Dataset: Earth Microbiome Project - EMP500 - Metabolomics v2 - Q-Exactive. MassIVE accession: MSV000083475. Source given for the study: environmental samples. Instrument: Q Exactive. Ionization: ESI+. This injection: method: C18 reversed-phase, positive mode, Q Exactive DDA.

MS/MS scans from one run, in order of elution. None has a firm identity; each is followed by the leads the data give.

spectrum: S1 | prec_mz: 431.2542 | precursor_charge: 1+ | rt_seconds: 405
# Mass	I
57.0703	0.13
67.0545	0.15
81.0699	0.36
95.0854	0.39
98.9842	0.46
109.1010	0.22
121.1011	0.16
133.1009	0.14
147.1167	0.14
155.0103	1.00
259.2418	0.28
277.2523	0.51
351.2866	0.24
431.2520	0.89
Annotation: Ranked ion formulas (unconfirmed): C22H40O6P+ (score 0.70, explains 91%). The first would be C22H39O6P as [M+H]+. Under C22H40O6P+: main product ions: 277.2523 C19H33O+, 259.2418 C19H31+, 155.0103 C3H8O5P+, 147.1167 C11H15+, 133.1009 C10H13+, 121.1011 C9H13+, 109.1010 C8H13+, 98.9842 H4O4P+, 95.0854 C7H11+, 81.0699 C6H9+, 67.0545 C5H7+, 57.0703 C4H9+.

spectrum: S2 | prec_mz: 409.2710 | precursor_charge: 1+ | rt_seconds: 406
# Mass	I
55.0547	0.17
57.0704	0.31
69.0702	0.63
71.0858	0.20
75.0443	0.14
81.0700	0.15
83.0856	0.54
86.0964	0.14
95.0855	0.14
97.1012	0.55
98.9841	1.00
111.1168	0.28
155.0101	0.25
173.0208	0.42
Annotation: Low-mass fragments fit 111.1168 C8H15+, 97.1012 C7H13+, 95.0855 C7H11+, 86.0964 C5H12N+, 83.0856 C6H11+, 81.0700 C6H9+, 75.0443 C3H7O2+, 71.0858 C5H11+, 69.0702 C5H9+, 57.0704 C4H9+, 55.0547 C4H7+.

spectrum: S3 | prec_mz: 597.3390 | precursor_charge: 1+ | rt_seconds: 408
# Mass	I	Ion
57.0704	0.10	C4H9+
69.0702	0.09	C5H9+
71.0859	0.07	C5H11+
81.0700	0.14	C6H9+
83.0856	0.11	C6H11+
85.1012	0.06	C6H13+
95.0855	0.19	C7H11+
97.1011	0.14	C7H13+
98.9841	0.32	H4O4P+
109.1011	0.15	C8H13+
111.1167	0.08	C8H15+
123.1168	0.07	C9H15+
155.0103	1.00	C3H8O5P+
355.3205	0.62	C22H43O3+
Annotation: Tentatively the lipid LPI 19:0 (C28H55O12P, [M+H-H2O]+). (p = 0.68)

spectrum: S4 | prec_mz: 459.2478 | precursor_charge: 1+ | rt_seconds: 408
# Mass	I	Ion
67.0545	0.05	C5H7+
69.0701	0.10	C5H9+
81.0700	0.08	C6H9+
83.0856	0.09	C6H11+
95.0854	0.12	C7H11+
97.1012	0.09	C7H13+
109.1010	0.06	C8H13+
120.9660	0.32
176.9923	0.06	C3H7NaO5P+
195.0027	0.24	C3H9NaO6P+
339.2892	0.48
379.2820	0.07	C21H40NaO4+ (HPO3 lost)
441.2374	0.12	C21H39NaO6P+ (H2O lost)
459.2475	1.00	C21H41NaO7P+ (precursor)
Annotation: Composition C21H41NaO7P+; not identified further. Likely class: Glycerophospholipids. (p = 1.00)

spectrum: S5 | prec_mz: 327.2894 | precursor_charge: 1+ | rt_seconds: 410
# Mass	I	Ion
57.0340	0.17	C3H5O+
57.0703	0.52	C4H9+
67.0546	0.11	C5H7+
69.0702	0.14	C5H9+
71.0858	0.43	C5H11+
81.0700	0.24	C6H9+
83.0856	0.18	C6H11+
85.1012	0.23	C6H13+
88.1121	0.10
95.0855	0.35	C7H11+
97.1012	0.18	C7H13+
109.1011	0.23	C8H13+
123.1168	0.11	C9H15+
327.2888	1.00	C20H39O3+ (precursor)
Annotation: Tentatively the lipid MG 17:0 (C20H40O4, [M+H-H2O]+). (p = 0.58)

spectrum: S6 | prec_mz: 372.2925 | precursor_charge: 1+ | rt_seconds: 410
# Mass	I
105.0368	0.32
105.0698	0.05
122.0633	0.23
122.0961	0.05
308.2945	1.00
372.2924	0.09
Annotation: Ranked ion formulas (unconfirmed): C21H42NO2S+ (score 0.90, explains 97%). The first would be C21H41NO2S as [M+H]+. Under C21H42NO2S+: assigned ions: 308.2945 C20H38NO+, 122.0961 C8H12N+, 122.0633 C4H12NOS+, 105.0698 C8H9+, 105.0368 C4H9OS+.

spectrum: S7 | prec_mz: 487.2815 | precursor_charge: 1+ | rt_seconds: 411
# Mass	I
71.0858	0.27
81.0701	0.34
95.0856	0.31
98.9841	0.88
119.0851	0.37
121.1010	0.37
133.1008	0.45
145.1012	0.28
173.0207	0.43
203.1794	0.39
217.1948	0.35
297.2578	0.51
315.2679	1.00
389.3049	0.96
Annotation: Mass differences fit H3PO4 to 389.3049. Ranked ion formulas (unconfirmed): C25H44O7P+ (score 0.80, explains 100%). The first would be C25H43O7P as [M+H]+. Under C25H44O7P+: peaks explained: 389.3049 C25H41O3+, 315.2679 C22H35O+, 297.2578 C22H33+, 217.1948 C16H25+, 203.1794 C15H23+, 173.0207 C3H10O6P+, 145.1012 C11H13+, 133.1008 C10H13+, 121.1010 C9H13+, 119.0851 C9H11+, 98.9841 H4O4P+, 95.0856 C7H11+, 81.0701 C6H9+, 71.0858 C5H11+.

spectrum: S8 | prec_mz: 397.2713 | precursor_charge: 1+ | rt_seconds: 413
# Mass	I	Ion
57.0339	0.21	C3H5O+
57.0703	0.44	C4H9+
69.0702	0.04
71.0858	0.46	C5H11+
75.0442	1.00	C3H7O2+
83.0855	0.06	C6H11+
85.1012	0.29	C6H13+
97.1011	0.05	C7H13+
98.9841	0.54	H4O4P+
119.0852	0.04
155.0099	0.08	C3H8O5P+
173.0209	0.08	C3H10O6P+
299.2947	0.04	C19H39O2+ (H3PO4 lost)
369.2615	0.06
Annotation: Tentatively the lipid LPA O-16:0 (C19H41O6P, [M+H]+). (p = 0.53)

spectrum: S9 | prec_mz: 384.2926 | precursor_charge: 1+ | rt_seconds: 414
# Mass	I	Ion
95.0855	0.04
104.0705	0.06	C4H10NO2+
105.0368	0.34	C4H9OS+
112.0756	0.05	C6H10NO+
122.0633	0.24	C4H12NOS+
122.0811	0.05
320.2946	1.00	C21H38NO+ (CH4OS lost)
366.3001	0.03
384.2926	0.10	C22H42NO2S+ (precursor)
Annotation: Ion formula probably C22H42NO2S+. (p = 0.58)

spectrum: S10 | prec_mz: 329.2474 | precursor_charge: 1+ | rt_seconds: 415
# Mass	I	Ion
57.0704	0.12	C4H9+
67.0546	0.13	C5H7+
81.0700	0.19	C6H9+
91.0543	0.14	C7H7+
93.0699	0.15	C7H9+
95.0856	0.16	C7H11+
105.0700	0.13	C8H9+
107.0854	0.15	C8H11+
117.0697	0.20	C9H9+
119.0856	0.16	C9H11+
131.0853	0.29	C10H11+
145.1009	0.20	C11H13+
269.2265	0.14	C20H29+ (C2H4O2 lost)
329.2473	1.00	C22H33O2+ (precursor)
Annotation: Likely the lipid FA 22:5;O (C22H34O3, [M+H-H2O]+). (p = 0.81)

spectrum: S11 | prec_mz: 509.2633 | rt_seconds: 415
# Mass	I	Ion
67.0545	0.16	C5H7+
81.0700	0.15	C6H9+
91.0540	0.10	C7H7+
93.0697	0.12	C7H9+
95.0856	0.15	C7H11+
107.0852	0.11	C8H11+
120.9660	0.41
176.9920	0.14	C3H7NaO5P+
195.0025	0.36	C3H9NaO6P+
389.3042	0.20
411.2875	0.20	C25H40NaO3+ (H3PO4 lost)
429.2964	0.12	C25H42NaO4+ (HPO3 lost)
491.2517	0.13	C25H41NaO6P+ (H2O lost)
509.2622	1.00	C25H43NaO7P+ (precursor)
Annotation: Ion formula probably C25H43NaO7P+. Likely class: Glycerophospholipids. (p = 0.80)

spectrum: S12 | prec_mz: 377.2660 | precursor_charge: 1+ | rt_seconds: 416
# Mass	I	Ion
57.0704	0.11	C4H9+
69.0705	0.05	C5H9+
71.0860	0.12	C5H11+
85.1013	0.10	C6H13+
88.1121	0.15
89.0598	0.09
89.1155	0.07
95.0853	0.05	C7H11+
109.1018	0.08	C8H13+
140.0376	0.11
153.9360	0.04
165.1273	0.06	C11H17O+
222.1366	0.04
377.2658	1.00	C21H38NaO4+ (precursor)
Annotation: Ion formula probably C21H38NaO4+. Another ion of the same compound would help confirm this. (p = 0.80)

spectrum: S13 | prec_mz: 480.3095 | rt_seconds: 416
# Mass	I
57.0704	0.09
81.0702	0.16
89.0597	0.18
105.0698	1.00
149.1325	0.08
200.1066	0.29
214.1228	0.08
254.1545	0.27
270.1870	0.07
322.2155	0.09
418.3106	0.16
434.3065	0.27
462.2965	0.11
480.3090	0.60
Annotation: Ranked ion formulas (unconfirmed): C30H42NO4+ (score 0.85, explains 88%). Under C30H42NO4+: fragments: 434.3065 C29H40NO2+, 418.3106 C29H40NO+, 322.2155 C22H28NO+, 254.1545 C17H20NO+, 214.1228 C14H16NO+, 200.1066 C13H14NO+, 149.1325 C11H17+, 105.0698 C8H9+, 81.0702 C6H9+, 57.0704 C4H9+.

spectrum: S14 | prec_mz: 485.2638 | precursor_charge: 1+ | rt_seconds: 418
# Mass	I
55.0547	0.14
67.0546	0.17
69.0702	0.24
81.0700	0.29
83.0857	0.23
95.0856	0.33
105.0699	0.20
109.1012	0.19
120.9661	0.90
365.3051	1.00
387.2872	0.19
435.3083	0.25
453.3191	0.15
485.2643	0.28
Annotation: Ion formula probably C23H43NaO7P+. This scan alone may not settle the call.

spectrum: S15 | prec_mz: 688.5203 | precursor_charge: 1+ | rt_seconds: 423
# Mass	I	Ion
57.0704	0.27	C4H9+
71.0859	0.25	C5H11+
73.0651	0.09	C4H9O+
85.1013	0.17	C6H13+
87.0442	0.10	C4H7O2+
89.0598	1.00	C4H9O2+
97.1012	0.03
117.0910	0.07	C6H13O2+
131.0699	0.03
133.0859	0.46	C6H13O3+
177.1122	0.13	C8H17O4+
257.2480	0.03
Annotation: [M+NH4]+ of C34H70O12; a weak lead is CCCCCCCCCCCCOCCOCCOCCOCCOCCOCCOCCOCCOCCOCCOCCO or something close to it. Likely class: Organooxygen compounds. (p = 0.57).
Chance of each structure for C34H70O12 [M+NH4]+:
  0.57 CCCCCCCCCCCCOCCOCCOCCOCCOCCOCCOCCOCCOCCOCCOCCO
  0.43 none of these

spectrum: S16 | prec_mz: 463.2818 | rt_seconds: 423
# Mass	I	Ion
67.0545	0.05	C5H7+
69.0701	0.05	C5H9+
81.0701	0.11	C6H9+
83.0857	0.05	C6H11+
89.0596	0.04	C4H9O2+
95.0855	0.09	C7H11+
98.9841	0.19	H4O4P+
109.1011	0.05	C8H13+
121.1010	0.04	C9H13+
155.0100	0.10	C3H8O5P+
173.0214	0.04	C3H10O6P+
291.2690	0.05	C20H35O+
365.3049	0.18	C23H41O3+ (H3PO4 lost)
463.2820	1.00	C23H44O7P+ (precursor)
Annotation: Likely formula C23H43O7P ([M+H]+, ion C23H44O7P+). (p = 0.88)

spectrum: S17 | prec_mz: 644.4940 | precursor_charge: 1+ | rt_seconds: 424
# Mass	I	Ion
57.0704	0.27	C4H9+
71.0858	0.26	C5H11+
73.0651	0.08	C4H9O+
85.1013	0.17	C6H13+
87.0442	0.06	C4H7O2+
89.0598	1.00	C4H9O2+
97.1010	0.03
99.1167	0.03
117.0910	0.07	C6H13O2+
133.0858	0.46	C6H13O3+
177.1122	0.14	C8H17O4+
257.2483	0.03
Annotation: [M+NH4]+ of C32H66O11; a weak lead is CCCCCCCCCCCCOCCOCCOCCOCCOCCOCCOCCOCCOCCOCCO or something close to it. Likely class: Organooxygen compounds. (p = 0.54).
Chance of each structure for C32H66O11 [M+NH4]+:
  0.54 CCCCCCCCCCCCOCCOCCOCCOCCOCCOCCOCCOCCOCCOCCO
  0.46 none of these

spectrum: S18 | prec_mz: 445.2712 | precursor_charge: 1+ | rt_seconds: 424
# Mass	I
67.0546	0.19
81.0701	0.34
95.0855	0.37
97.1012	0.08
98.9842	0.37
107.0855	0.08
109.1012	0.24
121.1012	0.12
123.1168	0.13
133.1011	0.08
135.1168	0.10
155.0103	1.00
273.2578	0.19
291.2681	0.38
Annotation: Ranked ion formulas (unconfirmed): C23H42O6P+ (score 0.81, explains 100%). The first would be C23H41O6P as [M+H]+. Under C23H42O6P+: fragments: 291.2681 C20H35O+, 273.2578 C20H33+, 155.0103 C3H8O5P+, 135.1168 C10H15+, 133.1011 C10H13+, 123.1168 C9H15+, 121.1012 C9H13+, 109.1012 C8H13+, 107.0855 C8H11+, 98.9842 H4O4P+, 97.1012 C7H13+, 95.0855 C7H11+, 81.0701 C6H9+, 67.0546 C5H7+.

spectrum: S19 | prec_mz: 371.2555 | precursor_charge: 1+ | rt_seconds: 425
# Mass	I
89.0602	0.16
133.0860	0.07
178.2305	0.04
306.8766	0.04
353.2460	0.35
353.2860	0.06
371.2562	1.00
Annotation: Mass differences fit H2O to 353.2460. Low-mass fragments fit 133.0860 C6H13O3+, 89.0602 C4H9O2+.

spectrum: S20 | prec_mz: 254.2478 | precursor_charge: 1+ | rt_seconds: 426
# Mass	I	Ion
57.0704	0.34	C4H9+
69.0702	0.54	C5H9+
81.0701	0.26	C6H9+
83.0856	0.64	C6H11+
95.0855	0.26	C7H11+
97.1012	0.49	C7H13+
100.0757	0.22	C5H10NO+
114.0913	0.21	C6H12NO+
121.1011	0.20	C9H13+
135.1167	0.27	C10H15+
149.1325	0.20
219.2108	0.47	C16H27+ (H2O + NH3 lost)
237.2211	0.31	C16H29O+ (NH3 lost)
254.2478	1.00	C16H32NO+ (precursor)
Annotation: Likely formula C16H31NO ([M+H]+, ion C16H32NO+). Likely class: Fatty Acyls. (p = 0.75)

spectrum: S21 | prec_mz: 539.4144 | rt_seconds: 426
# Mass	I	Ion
57.0704	0.27	C4H9+
69.0702	0.04
71.0858	0.27	C5H11+
73.0651	0.09	C4H9O+
85.1013	0.21	C6H13+
87.0441	0.06	C4H7O2+
89.0597	1.00	C4H9O2+
97.1012	0.04
107.0703	0.03
117.0912	0.05	C6H13O2+
133.0859	0.42	C6H13O3+
177.1127	0.09	C8H17O4+
184.0732	0.04
539.4067	0.04
Annotation: [M+H]+ of C28H58O9; probably Octaethylene glycol monododecyl ether, CCCCCCCCCCCCOCCOCCOCCOCCOCCOCCOCCOCCO or a near isomer. Likely class: Organooxygen compounds. (p = 0.72).
Chance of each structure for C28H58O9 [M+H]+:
  0.72 Octaethylene glycol monododecyl ether, CCCCCCCCCCCCOCCOCCOCCOCCOCCOCCOCCOCCO
  0.28 none of these

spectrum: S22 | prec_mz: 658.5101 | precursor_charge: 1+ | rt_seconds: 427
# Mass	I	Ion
57.0704	0.30	C4H9+
71.0858	0.35	C5H11+
73.0652	0.06	C4H9O+
85.1013	0.29	C6H13+
87.0441	0.08	C4H7O2+
89.0598	1.00	C4H9O2+
99.1167	0.03
117.0909	0.06	C6H13O2+
126.0218	0.08
133.0859	0.63	C6H13O3+
177.1120	0.15	C8H17O4+
183.2110	0.03
Annotation: [M+NH4]+ of C33H68O11; a weak lead is C13-Alcohol-10-ethoxylate, CCCCCCCCCCCCCOCCOCCOCCOCCOCCOCCOCCOCCOCCOCCO or something close to it. Likely class: Organooxygen compounds. (p = 0.52).
Chance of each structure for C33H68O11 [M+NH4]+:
  0.38 C13-Alcohol-10-ethoxylate, CCCCCCCCCCCCCOCCOCCOCCOCCOCCOCCOCCOCCOCCOCCO
  0.04 CC(C)CCCCCCCCCCOCCOCCOCCOCCOCCOCCOCCOCCOCCOCCO
  0.58 none of these

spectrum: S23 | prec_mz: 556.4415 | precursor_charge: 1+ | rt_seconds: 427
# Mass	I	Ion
57.0704	0.22	C4H9+
71.0859	0.25	C5H11+
73.0651	0.07	C4H9O+
85.1013	0.19	C6H13+
87.0442	0.04	C4H7O2+
89.0598	1.00	C4H9O2+
97.1010	0.05	C7H13+
111.1169	0.03
117.0911	0.05	C6H13O2+
133.0859	0.50	C6H13O3+
177.1121	0.15	C8H17O4+
257.2479	0.05	C16H33O2+
371.2286	0.03
539.4182	0.03
Annotation: [M+NH4]+ of C28H58O9; probably Octaethylene glycol monododecyl ether, CCCCCCCCCCCCOCCOCCOCCOCCOCCOCCOCCOCCO or a near isomer. Likely class: Organooxygen compounds. (p = 0.74).
Chance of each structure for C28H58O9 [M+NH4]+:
  0.74 Octaethylene glycol monododecyl ether, CCCCCCCCCCCCOCCOCCOCCOCCOCCOCCOCCOCCO
  0.26 none of these

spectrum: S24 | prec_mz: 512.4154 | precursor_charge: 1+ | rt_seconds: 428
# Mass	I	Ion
57.0704	0.25	C4H9+
71.0859	0.27	C5H11+
73.0652	0.07	C4H9O+
85.1013	0.21	C6H13+
89.0598	1.00	C4H9O2+
97.1013	0.05	C7H13+
111.1167	0.04
117.0913	0.06	C6H13O2+
133.0859	0.46	C6H13O3+
177.1122	0.13	C8H17O4+
257.2475	0.06	C16H33O2+
301.2747	0.04
327.2016	0.06	C14H31O8+
495.3884	0.06	C26H55O8+ (NH3 lost)
Annotation: [M+NH4]+ of C26H54O8; a weak lead is Dodecylheptaglycol, CCCCCCCCCCCCOCCOCCOCCOCCOCCOCCOCCO or something close to it. Likely class: Organooxygen compounds. (p = 0.54).
Chance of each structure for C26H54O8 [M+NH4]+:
  0.54 Dodecylheptaglycol, CCCCCCCCCCCCOCCOCCOCCOCCOCCOCCOCCO
  0.46 none of these

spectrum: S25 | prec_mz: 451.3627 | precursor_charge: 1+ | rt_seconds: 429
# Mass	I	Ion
57.0704	0.30	C4H9+
69.0702	0.04
71.0859	0.31	C5H11+
73.0652	0.06	C4H9O+
85.1013	0.21	C6H13+
89.0598	1.00
97.1013	0.05	C7H13+
107.0704	0.03
133.0859	0.37
177.1122	0.09
353.3048	0.04
Annotation: [M+H]+ of C24H50O7; a weak lead is Hexaethylene glycol monododecyl ether, CCCCCCCCCCCCOCCOCCOCCOCCOCCOCCO or something close to it. Likely class: Organooxygen compounds. (p = 0.56).
Chance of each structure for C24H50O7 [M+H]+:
  0.56 Hexaethylene glycol monododecyl ether, CCCCCCCCCCCCOCCOCCOCCOCCOCCOCCO
  0.44 none of these

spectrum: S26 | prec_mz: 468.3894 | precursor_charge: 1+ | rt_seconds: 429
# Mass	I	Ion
57.0704	0.23	C4H9+
71.0859	0.24	C5H11+
73.0651	0.06	C4H9O+
85.1013	0.19	C6H13+
89.0598	1.00
97.1013	0.03
99.1168	0.03
133.0859	0.44
177.1121	0.13
257.2480	0.07	C16H33O2+
283.1754	0.08	C12H27O7+
451.3630	0.10	C24H51O7+ (NH3 lost)
Annotation: [M+NH4]+ of C24H50O7; a weak lead is Hexaethylene glycol monododecyl ether, CCCCCCCCCCCCOCCOCCOCCOCCOCCOCCO or something close to it. Likely class: Organooxygen compounds. (p = 0.57).
Chance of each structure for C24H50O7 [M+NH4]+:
  0.57 Hexaethylene glycol monododecyl ether, CCCCCCCCCCCCOCCOCCOCCOCCOCCOCCO
  0.43 none of these

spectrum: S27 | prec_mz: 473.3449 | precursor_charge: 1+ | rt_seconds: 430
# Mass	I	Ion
57.0704	0.05	C4H9+
69.0703	0.03	C5H9+
71.0858	0.04	C5H11+
81.0700	0.03	C6H9+
83.0856	0.03	C6H11+
89.0597	0.06
95.0856	0.03	C7H11+
97.0647	0.02	C6H9O+
97.1014	0.02	C7H13+
120.9660	0.09
133.0857	0.02
195.0027	0.04
353.3053	0.14	C22H41O3+
473.3443	1.00	C24H50NaO7+ (precursor)
Annotation: [M+Na]+ of C24H50O7; a weak lead is Hexaethylene glycol monododecyl ether, CCCCCCCCCCCCOCCOCCOCCOCCOCCOCCO or something close to it. Likely class: Organooxygen compounds. Another ion of the same compound would help confirm this. (p = 0.52)

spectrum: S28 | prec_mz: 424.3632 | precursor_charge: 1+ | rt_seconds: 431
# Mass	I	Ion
57.0704	0.29	C4H9+
69.0701	0.04
71.0858	0.23	C5H11+
73.0648	0.04	C4H9O+
85.1013	0.15	C6H13+
89.0598	1.00
111.0415	0.07
133.0859	0.44
154.0476	0.06
169.1952	0.04
177.1125	0.10
239.1487	0.17	C10H23O6+
394.2923	0.04
407.3353	0.17	C22H47O6+ (NH3 lost)
Annotation: [M+NH4]+ of C22H46O6; a weak lead is Laureth-5, CCCCCCCCCCCCOCCOCCOCCOCCOCCO or something close to it. Likely class: Organooxygen compounds. (p = 0.62).
Chance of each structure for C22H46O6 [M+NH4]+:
  0.62 Laureth-5, CCCCCCCCCCCCOCCOCCOCCOCCOCCO
  0.07 CCCCCC(C)CCCCCOCCOCCOCCOCCOCCO
  0.06 CCCCCCCCC(C)CCOCCOCCOCCOCCOCCO
  0.03 CCCCCCC(C)CCCCOCCOCCOCCOCCOCCO
  0.22 none of these

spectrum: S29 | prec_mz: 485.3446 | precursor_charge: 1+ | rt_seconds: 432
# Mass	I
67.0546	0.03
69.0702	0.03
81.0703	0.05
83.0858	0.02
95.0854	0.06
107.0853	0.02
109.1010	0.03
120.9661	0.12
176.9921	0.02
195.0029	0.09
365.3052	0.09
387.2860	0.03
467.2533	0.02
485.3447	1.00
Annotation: Low-mass fragments fit 109.1010 C8H13+, 107.0853 C8H11+, 95.0854 C7H11+, 83.0858 C6H11+, 81.0703 C6H9+, 69.0702 C5H9+, 67.0546 C5H7+.
